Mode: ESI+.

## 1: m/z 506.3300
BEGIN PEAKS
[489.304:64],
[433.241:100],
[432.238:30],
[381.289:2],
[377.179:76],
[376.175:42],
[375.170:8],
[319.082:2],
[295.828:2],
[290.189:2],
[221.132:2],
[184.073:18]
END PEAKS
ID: Candidate ion formulas, none certain: C29H48NO4S+ (55% of fragment height). Precursor loses NH3 to 489.304. Eluted at 6.1 min.

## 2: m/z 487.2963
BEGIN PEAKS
[431.234:17] = C25H36O4P+ loss of C4H8,
[375.172:100] = C21H28O4P+,
[319.109:17] = C17H20O4P+
END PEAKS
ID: Tentatively CC(C)(C)c1cc2c(c(C(C)(C)C)c1)OP(=O)(O)Oc1c(cc(C(C)(C)C)cc1C(C)(C)C)C2 (C29H43O4P, [M+H]+). Likely class: Organic phosphoric acids and derivatives. Confidence 0.54. Eluted at 5.5 min.
Structure candidates for C29H43O4P [M+H]+, most likely first: CC(C)(C)c1cc2c(c(C(C)(C)C)c1)OP(=O)(O)Oc1c(cc(C(C)(C)C)cc1C(C)(C)C)C2 (0.54); CC(C)(C)c1ccc2c(C(C)(C)C)c1Cc1c(C(C)(C)C)ccc(c1C(C)(C)C)OP(=O)(O)O2 (0.04); COP1(=O)Oc2c(cc(C(C)(C)C)cc2C(C)(C)C)-c2cc(C(C)(C)C)cc(C(C)(C)C)c2O1 (0.04); CC(C)(C)c1cc2c(c(C(C)(C)C)c1)Cc1c(cc(C(C)(C)C)cc1C(C)(C)C)OP(=O)(O)O2 (0.04); other (0.34)

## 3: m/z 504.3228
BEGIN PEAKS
[487.298:20] = C29H44O4P+ loss of NH3,
[485.400:3],
[468.390:3],
[467.387:4],
[431.234:73] = C25H36O4P+ loss of C4H11N,
[375.172:100] = C21H28O4P+,
[363.253:2],
[319.109:6] = C17H20O4P+
END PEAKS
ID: Tentative composition C29H47NO4P+. Confidence 0.59. Eluted at 6.2 min.
Structure candidates for C29H43O4P [M+NH4]+, most likely first: CC(C)(C)c1cc2c(c(C(C)(C)C)c1)OP(=O)(O)Oc1c(cc(C(C)(C)C)cc1C(C)(C)C)C2 (0.47); other (0.53)

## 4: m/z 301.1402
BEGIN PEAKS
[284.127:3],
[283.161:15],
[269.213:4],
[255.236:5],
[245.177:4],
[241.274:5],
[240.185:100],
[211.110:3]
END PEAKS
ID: Composition C16H22NaO4+; not identified further. Another ion of the same compound would help confirm this. Much of the strong signal is not assigned to this ion. Eluted at 5.8 min.

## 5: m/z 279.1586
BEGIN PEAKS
[229.924:3],
[149.023:100] = C8H5O3+
END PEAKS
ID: Tentatively Dibutyl phthalate, CCCCOC(=O)c1ccccc1C(=O)OCCCC or a related isomer (C16H22O4, [M+H]+). Likely class: Benzene and substituted derivatives. Confidence 0.52. Eluted at 5.5 min.
Structure candidates for C16H22O4 [M+H]+, most likely first: Dibutyl phthalate, CCCCOC(=O)c1ccccc1C(=O)OCCCC (0.52); Diisobutyl phthalate, CC(C)COC(=O)c1ccccc1C(=O)OCC(C)C (0.07); MEHP, CCCCC(CC)COC(=O)c1ccccc1C(=O)O (0.05); other (0.36)

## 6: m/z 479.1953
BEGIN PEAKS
[479.196:100] = C21H37O8P2+ (precursor),
[447.170:9] = C20H33O7P2+ loss of CH4O,
[423.133:53] = C17H29O8P2+ loss of C4H8,
[391.107:3] = C16H25O7P2+ loss of C5H12O,
[383.198:2],
[369.183:3] = C19H30O5P+,
[367.071:4] = C13H21O8P2+,
[339.172:2],
[313.120:2] = C15H22O5P+,
[283.110:10] = C14H20O4P+,
[273.029:3] = C7H15O7P2+,
[245.094:5] = C11H18O4P+,
[241.063:1],
[227.047:3] = C10H12O4P+,
[193.063:30] = C7H14O4P+,
[189.031:4] = C7H10O4P+,
[181.027:1],
[179.047:18] = C6H12O4P+,
[175.016:1],
[165.068:2] = C6H14O3P+,
[163.052:16] = C6H12O3P+,
[161.036:6] = C6H10O3P+,
[149.036:4] = C5H10O3P+,
[147.021:1],
[117.010:2],
[111.021:2]
END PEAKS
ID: Tentative composition C21H37O8P2+. Confidence 0.58. Eluted at 6.1 min.

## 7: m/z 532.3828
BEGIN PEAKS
[515.359:15] = C28H51O8+ loss of NH3,
[487.298:6],
[431.235:16],
[403.233:38] = C20H35O8+ (piece *c1ccc(OCCOCCOCCOCCOCCOCCOCCO)cc1),
[375.172:17],
[359.207:7] = C18H31O7+,
[321.243:12],
[315.181:7] = C16H27O6+,
[303.231:2],
[277.217:92] = C18H29O2+ (piece *CCOCCOc1ccc(C(C)(C)CC(C)(C)C)cc1),
[271.154:3],
[259.206:6] = C18H27O+,
[235.133:3],
[233.190:46] = C16H25O+ (piece *CCOc1ccc(C(C)(C)CC(C)(C)C)cc1),
[221.139:4],
[211.133:3],
[209.117:27] = C12H17O3+,
[193.123:2],
[191.107:6] = C12H15O2+,
[177.112:31],
[167.107:4],
[165.091:52] = C10H13O2+,
[163.112:2],
[149.096:4] = C10H13O+,
[147.081:12] = C10H11O+,
[133.086:100],
[131.070:3],
[121.065:32] = C8H9O+
END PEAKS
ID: Likely CC(C)(C)CC(C)(C)c1ccc(OCCOCCOCCOCCOCCOCCOCCO)cc1 (C28H50O8, [M+NH4]+). Likely class: Benzene and substituted derivatives. Confidence 0.73. Eluted at 5.9 min.
Structure candidates for C28H50O8 [M+NH4]+, most likely first: CC(C)(C)CC(C)(C)c1ccc(OCCOCCOCCOCCOCCOCCOCCO)cc1 (0.73); other (0.27)

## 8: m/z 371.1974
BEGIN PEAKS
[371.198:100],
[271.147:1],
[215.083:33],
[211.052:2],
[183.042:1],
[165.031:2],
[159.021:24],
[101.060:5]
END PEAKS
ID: Likely metal adduct ion. Confidence 0.51. Eluted at 6.5 min.

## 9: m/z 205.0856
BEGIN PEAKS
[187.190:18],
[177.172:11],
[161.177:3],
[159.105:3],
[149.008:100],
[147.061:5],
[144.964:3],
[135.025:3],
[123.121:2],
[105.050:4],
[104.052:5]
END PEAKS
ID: Tentative composition C12H13O3+. This scan alone may not settle the call. Much of the strong signal is not assigned to this ion. Eluted at 6.1 min.

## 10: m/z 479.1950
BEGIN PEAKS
[479.195:28] = C21H37O8P2+ (precursor),
[447.171:2],
[423.133:6] = C17H29O8P2+ loss of C4H8,
[353.188:19] = C19H30O4P+,
[323.177:13] = C18H28O3P+,
[297.126:2],
[273.029:100] = C7H15O7P2+,
[267.115:3],
[243.018:27] = C6H13O6P2+,
[227.068:11],
[215.083:3],
[211.052:9] = C10H12O3P+,
[209.058:23] = C7H14O5P+,
[206.982:4] = C2H9O7P2+,
[195.042:10] = C6H12O5P+,
[193.062:3],
[188.971:2],
[179.047:30] = C6H12O4P+,
[172.976:2],
[165.031:8] = C5H10O4P+,
[159.021:4] = C6H8O3P+,
[147.021:37] = C5H8O3P+,
[127.015:48] = C2H8O4P+,
[117.010:50]
END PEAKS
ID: C21H37O8P2+; most likely C21H36O8P2 as [M+H]+. No structure assigned. Confidence 0.81. Eluted at 6.4 min.
Structure candidates for C21H36O8P2 [M+H]+, most likely first: COP(=O)(OC)OCC1(CO)COP(Oc2ccc(C(C)(C)C)cc2C(C)(C)C)OC1 (in silico) (0.13); other (0.87)

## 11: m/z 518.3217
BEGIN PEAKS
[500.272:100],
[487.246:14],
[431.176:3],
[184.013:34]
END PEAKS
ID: Composition C26H49NO7P+; not identified further. This scan alone may not settle the call. Much of the strong signal is not assigned to this ion. Eluted at 6.0 min.

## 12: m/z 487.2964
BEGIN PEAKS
[431.234:15] = C25H36O4P+ loss of C4H8,
[375.172:100] = C21H28O4P+,
[319.109:18] = C17H20O4P+
END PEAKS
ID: Tentatively CC(C)(C)c1cc2c(c(C(C)(C)C)c1)OP(=O)(O)Oc1c(cc(C(C)(C)C)cc1C(C)(C)C)C2 (C29H43O4P, [M+H]+). Confidence 0.54. Eluted at 6.0 min.
Structure candidates for C29H43O4P [M+H]+, most likely first: CC(C)(C)c1cc2c(c(C(C)(C)C)c1)OP(=O)(O)Oc1c(cc(C(C)(C)C)cc1C(C)(C)C)C2 (0.54); CC(C)(C)c1ccc2c(C(C)(C)C)c1Cc1c(C(C)(C)C)ccc(c1C(C)(C)C)OP(=O)(O)O2 (0.04); COP1(=O)Oc2c(cc(C(C)(C)C)cc2C(C)(C)C)-c2cc(C(C)(C)C)cc(C(C)(C)C)c2O1 (0.04); CC(C)(C)c1cc2c(c(C(C)(C)C)c1)Cc1c(cc(C(C)(C)C)cc1C(C)(C)C)OP(=O)(O)O2 (0.04); other (0.34)

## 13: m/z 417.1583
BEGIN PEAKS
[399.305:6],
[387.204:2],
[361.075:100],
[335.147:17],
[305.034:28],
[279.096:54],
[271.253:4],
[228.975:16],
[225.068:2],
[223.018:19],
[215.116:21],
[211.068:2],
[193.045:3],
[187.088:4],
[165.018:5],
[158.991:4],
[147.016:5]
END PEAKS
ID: Tentative composition C19H31O6P2+. This scan alone may not settle the call. Much of the strong signal is not assigned to this ion. Eluted at 6.5 min.

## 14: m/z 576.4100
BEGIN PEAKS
[559.385:10] = C30H55O9+ loss of NH3,
[447.259:15] = C22H39O9+,
[403.232:3],
[359.207:3],
[321.243:11],
[315.180:2],
[303.232:3],
[277.216:95] = C18H29O2+,
[275.237:2],
[259.206:7] = C18H27O+,
[235.133:4],
[233.190:48] = C16H25O+,
[221.139:5] = C10H21O5+,
[211.133:3],
[209.117:18] = C12H17O3+,
[193.123:3],
[191.107:6] = C12H15O2+,
[177.112:29] = C8H17O4+,
[175.097:3],
[167.107:4],
[165.091:40] = C10H13O2+,
[163.112:3],
[149.096:5] = C10H13O+,
[147.081:14] = C10H11O+,
[133.086:100] = C6H13O3+,
[131.070:5] = C6H11O3+,
[121.065:24] = C8H9O+
END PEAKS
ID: Tentatively Anapoe-X-114, CC(C)(C)CC(C)(C)c1ccc(OCCOCCOCCOCCOCCOCCOCCOCCO)cc1 (C30H54O9, [M+NH4]+). Confidence 0.61. Eluted at 5.8 min.
Structure candidates for C30H54O9 [M+NH4]+, most likely first: Anapoe-X-114, CC(C)(C)CC(C)(C)c1ccc(OCCOCCOCCOCCOCCOCCOCCOCCO)cc1 (0.61); other (0.39)

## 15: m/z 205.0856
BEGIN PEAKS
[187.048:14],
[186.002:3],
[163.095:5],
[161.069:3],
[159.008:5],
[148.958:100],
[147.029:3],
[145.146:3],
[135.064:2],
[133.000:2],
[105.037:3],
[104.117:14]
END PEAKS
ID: Tentative composition C12H13O3+. This scan alone may not settle the call. Much of the strong signal is not assigned to this ion. Eluted at 5.8 min.

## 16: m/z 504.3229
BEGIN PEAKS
[487.297:21] = C29H44O4P+ loss of NH3,
[431.234:66] = C25H36O4P+ loss of C4H11N,
[375.172:100] = C21H28O4P+,
[319.109:6] = C17H20O4P+
END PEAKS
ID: Tentative composition C29H47NO4P+. Confidence 0.59. Eluted at 5.4 min.
Structure candidates for C29H43O4P [M+NH4]+, most likely first: CC(C)(C)c1cc2c(c(C(C)(C)C)c1)OP(=O)(O)Oc1c(cc(C(C)(C)C)cc1C(C)(C)C)C2 (0.47); other (0.53)

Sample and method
Source: Homo sapiens
Acquired on: LTQ Velos ETD
Method: LC-MS/MS lipidomics, positive mode
Material: blood plasma
Clinical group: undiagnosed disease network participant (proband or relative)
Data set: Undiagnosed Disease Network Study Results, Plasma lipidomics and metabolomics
